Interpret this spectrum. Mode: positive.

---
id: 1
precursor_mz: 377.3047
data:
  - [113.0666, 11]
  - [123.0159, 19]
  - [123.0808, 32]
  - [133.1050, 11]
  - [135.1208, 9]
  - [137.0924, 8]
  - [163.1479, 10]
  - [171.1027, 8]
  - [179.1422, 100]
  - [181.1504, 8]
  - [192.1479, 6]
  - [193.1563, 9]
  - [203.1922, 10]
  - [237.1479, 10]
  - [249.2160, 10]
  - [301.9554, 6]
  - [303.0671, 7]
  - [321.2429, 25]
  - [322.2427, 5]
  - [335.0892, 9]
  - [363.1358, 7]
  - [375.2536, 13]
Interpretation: Mass differences fit C4H8 to 321.2429. Tentative formulas, best first: C24H41O3+ (41% of fragment height). If C24H41O3+: fragments: 321.2429 C20H33O3+, 237.1479 C14H21O3+, 179.1422 C12H19O+, 171.1027 C9H15O3+, 163.1479 C12H19+, 123.0808 C8H11O+. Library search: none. Eluted at 569 s.

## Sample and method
Sample origin: Oculina patagonica
Acquired on: maXis
Study design: Oculina patagonica corals and the pathogens Vibrio mediterranei and Vibrio coralliilyticus were studied alone and together, in petri-dish cultures and in coral experiments at 20 and 28 °C. Corals were uninfected, infected, or exposed to vibrios enclosed in dialysis membranes. The aim was to see how Vibrio competition changes coral metabolomes.
Setting: 28 °C
Treatment: coral with the two vibrios in separate membranes
Method: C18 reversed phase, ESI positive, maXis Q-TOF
Material: coral tissue
Data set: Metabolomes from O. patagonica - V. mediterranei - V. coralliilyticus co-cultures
